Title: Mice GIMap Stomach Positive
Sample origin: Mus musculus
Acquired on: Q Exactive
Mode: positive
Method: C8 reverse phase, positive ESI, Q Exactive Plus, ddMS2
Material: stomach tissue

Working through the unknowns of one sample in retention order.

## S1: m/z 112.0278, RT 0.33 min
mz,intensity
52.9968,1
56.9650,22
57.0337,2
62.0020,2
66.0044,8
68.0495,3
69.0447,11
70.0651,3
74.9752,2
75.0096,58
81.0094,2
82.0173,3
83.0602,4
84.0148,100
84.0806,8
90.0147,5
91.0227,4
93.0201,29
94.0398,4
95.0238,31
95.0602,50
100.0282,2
Fragments with one fitting formula: 95.0238 C4H3N2O+.

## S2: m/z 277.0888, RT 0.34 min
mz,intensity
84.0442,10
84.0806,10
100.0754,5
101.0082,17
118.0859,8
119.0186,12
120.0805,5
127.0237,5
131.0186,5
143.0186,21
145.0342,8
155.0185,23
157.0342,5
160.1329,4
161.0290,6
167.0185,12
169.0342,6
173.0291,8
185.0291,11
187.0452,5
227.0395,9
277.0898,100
Fragments with one fitting formula: 118.0859 C5H12NO2+, 84.0806 C5H10N+, 84.0442 C4H6NO+. Commonly read as 84.0806 (lysine or pipecolate immonium), 84.0442 (glutamate or glutamine fragment), though other structures fit.

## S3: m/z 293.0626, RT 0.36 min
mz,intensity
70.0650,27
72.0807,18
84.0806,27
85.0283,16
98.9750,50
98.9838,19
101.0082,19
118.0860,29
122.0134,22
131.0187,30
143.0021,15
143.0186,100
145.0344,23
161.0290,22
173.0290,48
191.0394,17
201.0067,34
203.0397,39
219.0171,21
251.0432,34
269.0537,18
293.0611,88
Fragments with one fitting formula: 118.0860 C5H12NO2+, 84.0806 C5H10N+, 70.0650 C4H8N+. Commonly read as 84.0806 (lysine or pipecolate immonium), 70.0650 (proline immonium), though other structures fit.

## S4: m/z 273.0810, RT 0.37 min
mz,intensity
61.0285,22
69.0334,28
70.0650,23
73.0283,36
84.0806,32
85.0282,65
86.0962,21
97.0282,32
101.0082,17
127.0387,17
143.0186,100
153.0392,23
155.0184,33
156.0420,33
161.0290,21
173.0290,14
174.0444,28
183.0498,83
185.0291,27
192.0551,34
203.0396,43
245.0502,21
Neutral losses: C2H4 to 245.0502. Fragments with one fitting formula: 73.0283 C3H5O2+, 70.0650 C4H8N+, 69.0334 C4H5O+. Commonly read as 70.0650 (proline immonium), though other structures fit.

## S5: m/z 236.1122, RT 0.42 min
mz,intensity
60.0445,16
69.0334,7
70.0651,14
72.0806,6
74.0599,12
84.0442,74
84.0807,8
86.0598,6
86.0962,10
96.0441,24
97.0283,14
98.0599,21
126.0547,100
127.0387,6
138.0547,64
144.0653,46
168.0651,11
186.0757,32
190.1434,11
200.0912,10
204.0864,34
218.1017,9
Neutral losses: CH4O to 204.0864, 2 H2O to 200.0912, C6H10O5 to 74.0599. [M+H]+ of C9H17NO6; probably Methyl 2-acetamido-2-deoxy-glucopyranoside, COC1OC(CO)C(O)C(O)C1NC(C)=O or a near isomer. Likely class: Organooxygen compounds. Estimated probability 0.82.
Possible structures for C9H17NO6 [M+H]+ (probability): Methyl 2-acetamido-2-deoxy-glucopyranoside, COC1OC(CO)C(O)C(O)C1NC(C)=O: 0.29; COC1OC(CO)C(O)C(NC(C)=O)C1O: 0.04; COC1OC(C(O)CO)C(O)C1NC(C)=O: 0.03; something else: 0.64

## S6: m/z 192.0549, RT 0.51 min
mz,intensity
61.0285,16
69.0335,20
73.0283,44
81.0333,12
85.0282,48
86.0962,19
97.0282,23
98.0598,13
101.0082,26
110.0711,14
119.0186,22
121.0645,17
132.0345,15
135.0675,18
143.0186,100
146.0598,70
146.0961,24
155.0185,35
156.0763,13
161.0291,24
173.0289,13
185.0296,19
Neutral losses: C2H4O2 to 132.0345. Fragments with one fitting formula: 97.0282 C5H5O2+, 85.0282 C4H5O2+, 73.0283 C3H5O2+.

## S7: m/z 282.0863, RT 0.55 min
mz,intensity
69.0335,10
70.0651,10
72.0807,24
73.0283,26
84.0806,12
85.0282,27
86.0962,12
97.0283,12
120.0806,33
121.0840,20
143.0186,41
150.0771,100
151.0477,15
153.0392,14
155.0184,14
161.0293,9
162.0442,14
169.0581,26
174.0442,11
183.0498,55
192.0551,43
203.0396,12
Fragments with one fitting formula: 150.0771 C6H8N5+, 120.0806 C8H10N+, 85.0282 C4H5O2+. Commonly read as 120.0806 (phenylalanine immonium), though other structures fit.

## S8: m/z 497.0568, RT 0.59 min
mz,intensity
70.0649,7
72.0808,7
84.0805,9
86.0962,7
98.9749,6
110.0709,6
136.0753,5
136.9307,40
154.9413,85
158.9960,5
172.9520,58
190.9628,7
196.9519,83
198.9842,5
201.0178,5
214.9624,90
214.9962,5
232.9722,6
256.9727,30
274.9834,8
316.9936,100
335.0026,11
Reads as inorganic or metal-containing ion. Estimated probability 0.80.

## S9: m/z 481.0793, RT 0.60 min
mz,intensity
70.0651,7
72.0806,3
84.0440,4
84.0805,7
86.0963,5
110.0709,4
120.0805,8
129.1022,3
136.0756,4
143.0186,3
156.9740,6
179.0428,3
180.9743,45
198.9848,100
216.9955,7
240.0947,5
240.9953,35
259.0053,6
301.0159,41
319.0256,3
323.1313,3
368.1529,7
Neutral losses: C6H12O6 to 301.0159. Fragments with one fitting formula: 120.0805 C8H10N+, 84.0805 C5H10N+, 70.0651 C4H8N+.

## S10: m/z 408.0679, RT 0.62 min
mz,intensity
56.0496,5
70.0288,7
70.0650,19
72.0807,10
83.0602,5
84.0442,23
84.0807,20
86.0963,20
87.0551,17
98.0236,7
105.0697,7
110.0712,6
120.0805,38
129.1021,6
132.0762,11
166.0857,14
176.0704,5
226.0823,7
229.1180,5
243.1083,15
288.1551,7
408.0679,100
Fragments with one fitting formula: 120.0805 C8H10N+, 86.0963 C5H12N+, 84.0442 C4H6NO+. Commonly read as 120.0805 (phenylalanine immonium), 86.0963 (leucine or isoleucine immonium), 84.0442 (glutamate or glutamine fragment), though other structures fit.

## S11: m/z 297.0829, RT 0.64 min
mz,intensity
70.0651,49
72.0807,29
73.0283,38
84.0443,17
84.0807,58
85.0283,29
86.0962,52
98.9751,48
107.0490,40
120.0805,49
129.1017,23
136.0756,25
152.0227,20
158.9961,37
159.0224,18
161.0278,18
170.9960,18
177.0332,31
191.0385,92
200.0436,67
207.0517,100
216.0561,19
Fragments with one fitting formula: 86.0962 C5H12N+, 84.0807 C5H10N+, 70.0651 C4H8N+. Commonly read as 86.0962 (leucine or isoleucine immonium), 84.0807 (lysine or pipecolate immonium), 70.0651 (proline immonium), though other structures fit.

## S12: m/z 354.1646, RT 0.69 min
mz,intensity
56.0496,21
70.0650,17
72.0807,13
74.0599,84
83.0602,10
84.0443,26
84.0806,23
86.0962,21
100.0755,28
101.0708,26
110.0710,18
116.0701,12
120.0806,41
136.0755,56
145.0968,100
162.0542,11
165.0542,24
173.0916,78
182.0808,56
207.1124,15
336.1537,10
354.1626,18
Neutral losses: H2O to 336.1537. Tentatively Ala-Thr-Tyr, CC(N)C(=O)NC(C(=O)NC(Cc1ccc(O)cc1)C(=O)O)C(C)O or a related isomer (C16H23N3O6, [M+H]+). Estimated probability 0.51.
Possible structures for C16H23N3O6 [M+H]+ (probability): Thr-Ala-Tyr, CC(NC(=O)C(N)C(C)O)C(=O)NC(Cc1ccc(O)cc1)C(=O)O: 0.11; Ala-Thr-Tyr, CC(N)C(=O)NC(C(=O)NC(Cc1ccc(O)cc1)C(=O)O)C(C)O: 0.09; something else: 0.80

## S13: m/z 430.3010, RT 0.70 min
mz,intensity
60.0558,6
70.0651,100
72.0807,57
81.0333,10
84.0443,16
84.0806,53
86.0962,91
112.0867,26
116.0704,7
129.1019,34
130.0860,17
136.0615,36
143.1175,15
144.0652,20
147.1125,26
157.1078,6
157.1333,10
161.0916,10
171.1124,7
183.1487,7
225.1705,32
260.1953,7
Tentatively CCC(C)C(N)C(=O)NC(C(=O)NC(C)C(=O)NC(CCCCN)C(=O)O)C(C)C or a related isomer (C20H39N5O5, [M+H]+). Likely class: Polypeptides. Estimated probability 0.52.

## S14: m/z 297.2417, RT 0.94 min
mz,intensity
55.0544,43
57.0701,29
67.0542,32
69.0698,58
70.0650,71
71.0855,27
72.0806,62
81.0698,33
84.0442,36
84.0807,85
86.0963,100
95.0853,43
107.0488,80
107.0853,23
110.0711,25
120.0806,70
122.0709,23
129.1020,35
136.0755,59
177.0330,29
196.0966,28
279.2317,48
Neutral losses: H2O to 279.2317. Fragments with one fitting formula: 86.0963 C5H12N+, 84.0807 C5H10N+, 70.0650 C4H8N+. Commonly read as 86.0963 (leucine or isoleucine immonium), 84.0807 (lysine or pipecolate immonium), 70.0650 (proline immonium), though other structures fit.

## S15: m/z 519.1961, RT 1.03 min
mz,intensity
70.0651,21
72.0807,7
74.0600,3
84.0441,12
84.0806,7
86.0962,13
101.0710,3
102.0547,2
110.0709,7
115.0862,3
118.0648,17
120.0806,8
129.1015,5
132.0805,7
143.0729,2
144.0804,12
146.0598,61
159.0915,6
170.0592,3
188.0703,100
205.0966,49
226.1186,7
Fragments with one fitting formula: 118.0648 C8H8N+, 86.0962 C5H12N+, 70.0651 C4H8N+. Commonly read as 70.0651 (proline immonium), though other structures fit. Candidate ion formulas, none certain: C25H31N2O10+ (93% of fragment height).

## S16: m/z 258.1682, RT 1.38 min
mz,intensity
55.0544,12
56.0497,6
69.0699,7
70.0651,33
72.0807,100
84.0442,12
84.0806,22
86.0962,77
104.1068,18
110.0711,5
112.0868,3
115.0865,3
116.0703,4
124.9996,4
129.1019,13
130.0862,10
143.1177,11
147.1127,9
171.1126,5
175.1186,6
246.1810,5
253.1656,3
Fragments with one fitting formula: 86.0962 C5H12N+, 72.0807 C4H10N+, 70.0651 C4H8N+. Commonly read as 86.0962 (leucine or isoleucine immonium), 70.0651 (proline immonium), though other structures fit.

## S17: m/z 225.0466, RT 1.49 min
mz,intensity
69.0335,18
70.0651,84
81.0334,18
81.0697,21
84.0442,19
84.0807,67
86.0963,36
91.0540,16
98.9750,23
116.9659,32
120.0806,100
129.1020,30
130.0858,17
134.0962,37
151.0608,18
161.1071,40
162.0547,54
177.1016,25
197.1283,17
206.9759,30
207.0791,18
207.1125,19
Fragments with one fitting formula: 84.0442 C4H6NO+, 70.0651 C4H8N+, 69.0335 C4H5O+. Commonly read as 84.0442 (glutamate or glutamine fragment), 70.0651 (proline immonium), though other structures fit.

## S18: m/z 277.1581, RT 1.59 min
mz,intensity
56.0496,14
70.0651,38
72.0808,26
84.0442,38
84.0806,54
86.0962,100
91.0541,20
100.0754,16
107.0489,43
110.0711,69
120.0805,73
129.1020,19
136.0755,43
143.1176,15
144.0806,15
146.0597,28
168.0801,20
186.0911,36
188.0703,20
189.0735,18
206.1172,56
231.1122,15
Fragments with one fitting formula: 107.0489 C7H7O+, 86.0962 C5H12N+, 84.0806 C5H10N+. Commonly read as 86.0962 (leucine or isoleucine immonium), 84.0806 (lysine or pipecolate immonium), though other structures fit.

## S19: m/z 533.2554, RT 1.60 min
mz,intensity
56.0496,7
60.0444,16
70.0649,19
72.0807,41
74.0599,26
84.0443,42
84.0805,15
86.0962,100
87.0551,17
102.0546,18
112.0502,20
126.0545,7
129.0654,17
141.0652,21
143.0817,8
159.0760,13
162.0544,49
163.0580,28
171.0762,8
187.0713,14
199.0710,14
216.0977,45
Ion formula probably C21H37N6O10+. Estimated probability 0.67.

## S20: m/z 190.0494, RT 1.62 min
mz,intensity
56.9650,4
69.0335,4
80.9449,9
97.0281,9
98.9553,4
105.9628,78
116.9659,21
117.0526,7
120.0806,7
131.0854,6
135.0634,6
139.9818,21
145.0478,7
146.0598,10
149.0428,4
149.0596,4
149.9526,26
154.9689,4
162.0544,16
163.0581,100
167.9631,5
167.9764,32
Neutral losses: CO to 162.0544, CO2 to 146.0598. Ion C10H8NO3+, likely [M+H]+ of C10H7NO3; structure open. Some main peaks are unassigned, so the spectrum may be mixed.

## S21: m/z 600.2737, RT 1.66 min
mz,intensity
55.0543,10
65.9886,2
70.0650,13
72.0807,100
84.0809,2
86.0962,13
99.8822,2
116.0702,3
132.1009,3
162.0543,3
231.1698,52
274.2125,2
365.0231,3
Fragments with one fitting formula: 86.0962 C5H12N+, 72.0807 C4H10N+, 70.0650 C4H8N+.

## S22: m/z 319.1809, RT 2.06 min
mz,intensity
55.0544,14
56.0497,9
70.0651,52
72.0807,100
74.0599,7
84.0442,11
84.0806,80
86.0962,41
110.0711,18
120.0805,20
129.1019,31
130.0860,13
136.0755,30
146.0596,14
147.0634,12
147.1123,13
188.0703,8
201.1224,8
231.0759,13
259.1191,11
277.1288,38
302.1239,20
Fragments with one fitting formula: 84.0806 C5H10N+, 72.0807 C4H10N+, 70.0651 C4H8N+. Commonly read as 84.0806 (lysine or pipecolate immonium), 70.0651 (proline immonium), though other structures fit.
